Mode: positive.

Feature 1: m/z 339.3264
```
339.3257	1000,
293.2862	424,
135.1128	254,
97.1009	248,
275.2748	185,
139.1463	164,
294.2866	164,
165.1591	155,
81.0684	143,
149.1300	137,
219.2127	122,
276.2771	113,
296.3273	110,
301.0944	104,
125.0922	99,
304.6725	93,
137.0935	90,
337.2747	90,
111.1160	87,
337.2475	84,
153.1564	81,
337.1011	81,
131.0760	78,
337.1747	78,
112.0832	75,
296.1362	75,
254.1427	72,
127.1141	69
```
Tentative composition C22H43O2+. Retention 11.2 min.

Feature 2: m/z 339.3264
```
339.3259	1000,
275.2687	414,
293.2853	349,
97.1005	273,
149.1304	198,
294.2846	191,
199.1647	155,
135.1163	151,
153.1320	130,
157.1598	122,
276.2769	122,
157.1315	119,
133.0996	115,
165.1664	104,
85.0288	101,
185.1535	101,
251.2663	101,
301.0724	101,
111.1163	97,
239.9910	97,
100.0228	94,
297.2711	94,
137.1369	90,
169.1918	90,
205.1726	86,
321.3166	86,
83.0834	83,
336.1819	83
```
Tentative composition C22H43O2+. Retention 11.2 min.

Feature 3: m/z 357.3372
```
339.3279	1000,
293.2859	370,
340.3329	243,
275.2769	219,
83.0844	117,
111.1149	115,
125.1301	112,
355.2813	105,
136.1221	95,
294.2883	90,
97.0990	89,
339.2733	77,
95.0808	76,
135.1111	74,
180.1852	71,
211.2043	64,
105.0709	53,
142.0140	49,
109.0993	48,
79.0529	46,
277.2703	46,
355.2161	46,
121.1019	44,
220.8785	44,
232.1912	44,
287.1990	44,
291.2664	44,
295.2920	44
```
Tentative composition C22H45O3+. Retention 11.2 min.

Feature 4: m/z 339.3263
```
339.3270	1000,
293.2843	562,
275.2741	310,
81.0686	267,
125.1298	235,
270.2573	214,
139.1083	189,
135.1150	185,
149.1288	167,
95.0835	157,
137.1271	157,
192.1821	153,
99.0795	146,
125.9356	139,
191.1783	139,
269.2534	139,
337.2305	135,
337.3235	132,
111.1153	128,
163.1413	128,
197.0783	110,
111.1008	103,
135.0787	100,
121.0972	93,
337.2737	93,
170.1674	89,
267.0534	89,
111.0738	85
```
Losses from the precursor: C2H6O to 293.2843. Formula: undetermined. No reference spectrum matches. Retention 11.2 min.

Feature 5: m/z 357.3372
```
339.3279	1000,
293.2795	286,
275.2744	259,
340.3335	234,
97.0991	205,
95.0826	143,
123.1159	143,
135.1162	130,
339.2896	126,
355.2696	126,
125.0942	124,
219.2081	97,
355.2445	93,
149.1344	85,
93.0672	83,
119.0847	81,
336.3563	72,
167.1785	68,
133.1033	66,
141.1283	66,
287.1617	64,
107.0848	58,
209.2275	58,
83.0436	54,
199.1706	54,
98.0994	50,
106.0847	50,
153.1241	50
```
Tentative composition C22H45O3+. Retention 11.2 min.

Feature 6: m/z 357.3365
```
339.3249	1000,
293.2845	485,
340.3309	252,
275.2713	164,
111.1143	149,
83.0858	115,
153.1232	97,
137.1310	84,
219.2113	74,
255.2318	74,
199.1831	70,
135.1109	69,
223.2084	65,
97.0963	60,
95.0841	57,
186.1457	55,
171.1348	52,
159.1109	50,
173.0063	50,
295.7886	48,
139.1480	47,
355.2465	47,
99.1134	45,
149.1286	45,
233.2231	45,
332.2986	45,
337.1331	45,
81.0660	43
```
Ion C22H45O3+, likely [M+H]+ of C22H44O3; structure open. Likely class: Fatty Acyls. (p = 0.81). Retention 11.3 min.
Candidates for C22H44O3 [M+H]+, with the chance of each: 9-hydroxydocosanoic acid, CCCCCCCCCCCCCC(O)CCCCCCCC(=O)O, p=15% | 14-hydroxydocosanoic acid, CCCCCCCCC(O)CCCCCCCCCCCCC(=O)O, p=6% | something else, p=79%
Peak assignments: 83.0858: C6H11+ | 137.1310: C10H17+ | 139.1480: C10H19+ | 255.2318: C16H31O2+ | 275.2713: C20H35+ loss of C2H10O3 | 339.3249: C22H43O2+ loss of H2O

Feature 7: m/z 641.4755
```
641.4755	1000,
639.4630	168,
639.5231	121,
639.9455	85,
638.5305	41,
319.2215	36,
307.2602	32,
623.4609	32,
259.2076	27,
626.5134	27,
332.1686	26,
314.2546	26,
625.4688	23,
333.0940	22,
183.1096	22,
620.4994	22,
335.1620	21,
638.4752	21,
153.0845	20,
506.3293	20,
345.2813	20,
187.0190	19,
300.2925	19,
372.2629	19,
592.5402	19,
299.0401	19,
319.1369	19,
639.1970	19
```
Tentative composition C40H65O6+. A better scan would help confirm this. Retention 11.3 min.

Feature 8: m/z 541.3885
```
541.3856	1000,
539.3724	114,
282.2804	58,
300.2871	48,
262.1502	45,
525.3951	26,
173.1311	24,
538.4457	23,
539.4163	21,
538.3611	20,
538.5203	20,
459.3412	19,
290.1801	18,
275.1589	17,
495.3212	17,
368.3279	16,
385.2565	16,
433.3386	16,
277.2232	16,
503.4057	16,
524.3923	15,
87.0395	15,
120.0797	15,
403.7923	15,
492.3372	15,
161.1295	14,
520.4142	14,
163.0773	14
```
By mass alone: 173.1311 C13H17+, 120.0797 C8H10N+. Formula: undetermined. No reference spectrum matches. Retention 11.3 min.

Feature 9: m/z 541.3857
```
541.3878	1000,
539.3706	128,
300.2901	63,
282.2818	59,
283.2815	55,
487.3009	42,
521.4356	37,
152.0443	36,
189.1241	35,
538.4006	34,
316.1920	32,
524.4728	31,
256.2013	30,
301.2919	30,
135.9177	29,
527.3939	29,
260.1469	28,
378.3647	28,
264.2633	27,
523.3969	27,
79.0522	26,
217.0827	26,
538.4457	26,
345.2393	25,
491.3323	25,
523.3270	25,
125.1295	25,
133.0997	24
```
By mass alone: 152.0443 C6H6N3O2+, 133.0997 C10H13+. Formula: undetermined. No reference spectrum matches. Retention 11.3 min.

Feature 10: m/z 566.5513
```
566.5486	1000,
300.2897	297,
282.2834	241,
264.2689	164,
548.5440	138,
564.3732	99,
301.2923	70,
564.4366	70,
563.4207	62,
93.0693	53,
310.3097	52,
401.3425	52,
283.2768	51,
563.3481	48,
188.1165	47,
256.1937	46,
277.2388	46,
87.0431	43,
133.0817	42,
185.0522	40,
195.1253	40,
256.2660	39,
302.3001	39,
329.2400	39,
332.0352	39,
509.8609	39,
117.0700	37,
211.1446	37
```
Composition C36H72NO3+; not identified further. Retention 11.4 min.

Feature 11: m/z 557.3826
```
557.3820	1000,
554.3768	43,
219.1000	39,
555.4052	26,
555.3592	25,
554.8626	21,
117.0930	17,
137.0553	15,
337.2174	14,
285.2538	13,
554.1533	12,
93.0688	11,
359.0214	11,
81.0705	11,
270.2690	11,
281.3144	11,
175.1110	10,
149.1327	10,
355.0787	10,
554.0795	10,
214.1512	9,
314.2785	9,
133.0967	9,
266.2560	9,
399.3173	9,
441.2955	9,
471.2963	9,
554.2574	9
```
By mass alone: 149.1327 C11H17+, 133.0967 C5H13N2O2+, 93.0688 C7H9+. Formula: undetermined. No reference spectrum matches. Retention 11.4 min.

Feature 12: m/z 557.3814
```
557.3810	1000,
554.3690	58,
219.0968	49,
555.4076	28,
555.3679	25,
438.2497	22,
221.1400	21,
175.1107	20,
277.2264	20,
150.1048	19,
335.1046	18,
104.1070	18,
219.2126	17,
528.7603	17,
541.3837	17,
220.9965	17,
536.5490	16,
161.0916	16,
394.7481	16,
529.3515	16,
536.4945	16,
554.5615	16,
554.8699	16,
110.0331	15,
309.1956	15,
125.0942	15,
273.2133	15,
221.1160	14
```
By mass alone: 161.0916 C6H13N2O3+, 104.1070 C5H14NO+. Commonly read as 104.1070 (choline), though other structures fit. Formula: undetermined. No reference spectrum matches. Retention 11.4 min.

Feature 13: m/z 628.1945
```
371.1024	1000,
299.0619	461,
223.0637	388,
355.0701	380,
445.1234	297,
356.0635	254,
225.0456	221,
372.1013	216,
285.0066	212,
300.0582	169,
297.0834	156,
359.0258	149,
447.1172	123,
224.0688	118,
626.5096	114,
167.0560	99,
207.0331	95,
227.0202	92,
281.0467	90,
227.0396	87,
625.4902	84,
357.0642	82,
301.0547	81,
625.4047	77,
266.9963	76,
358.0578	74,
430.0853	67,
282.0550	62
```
Likely siloxane background ion. (p = 0.95). Retention 11.4 min.

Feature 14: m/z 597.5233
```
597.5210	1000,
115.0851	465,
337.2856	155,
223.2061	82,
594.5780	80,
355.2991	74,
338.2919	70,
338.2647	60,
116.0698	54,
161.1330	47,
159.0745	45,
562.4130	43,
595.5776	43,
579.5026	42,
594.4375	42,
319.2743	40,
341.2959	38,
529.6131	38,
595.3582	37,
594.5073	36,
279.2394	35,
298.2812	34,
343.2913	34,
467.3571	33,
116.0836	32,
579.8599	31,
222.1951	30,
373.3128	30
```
Tentative composition C35H69N2O5+. A better scan would help confirm this. (p = 0.85). Retention 11.4 min.
Candidates for C35H68N2O5 [M+H]+, with the chance of each: CCCCCCCCCCCCCCC(=O)OC(CCCCCCC)CCCCCCC(=O)NC(CCCN)C(=O)O, p=14% | CCCCCCCCCCCCC(=O)OC(CCCCCCCC)CCCCCCCC(=O)NC(CCCN)C(=O)O, p=7% | 5-amino-2-(9-decanoyloxyicosanoylamino)pentanoic acid, CCCCCCCCCCCC(CCCCCCCC(=O)NC(CCCN)C(=O)O)OC(=O)CCCCCCCCC, p=6% | 5-amino-2-(9-undecanoyloxynonadecanoylamino)pentanoic acid, CCCCCCCCCCC(=O)OC(CCCCCCCCCC)CCCCCCCC(=O)NC(CCCN)C(=O)O, p=5% | 5-amino-2-(9-dodecanoyloxyoctadecanoylamino)pentanoic acid, CCCCCCCCCCCC(=O)OC(CCCCCCCCC)CCCCCCCC(=O)NC(CCCN)C(=O)O, p=4% | something else, p=64%
Peak assignments: 115.0851: C5H11N2O+ | 116.0698: C5H10NO2+ | 319.2743: C20H35N2O+ | 597.5210: C35H69N2O5+ (precursor)

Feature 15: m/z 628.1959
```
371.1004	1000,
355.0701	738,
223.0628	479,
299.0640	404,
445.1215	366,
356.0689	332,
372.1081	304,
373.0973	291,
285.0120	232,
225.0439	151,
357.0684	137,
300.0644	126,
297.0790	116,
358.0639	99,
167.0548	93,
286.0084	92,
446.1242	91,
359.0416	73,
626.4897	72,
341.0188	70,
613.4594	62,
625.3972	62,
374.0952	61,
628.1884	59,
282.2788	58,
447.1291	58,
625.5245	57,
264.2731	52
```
Likely siloxane background ion. (p = 0.95). Retention 11.4 min.

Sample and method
Organism: Mus musculus
Instrument: maXis
Preparation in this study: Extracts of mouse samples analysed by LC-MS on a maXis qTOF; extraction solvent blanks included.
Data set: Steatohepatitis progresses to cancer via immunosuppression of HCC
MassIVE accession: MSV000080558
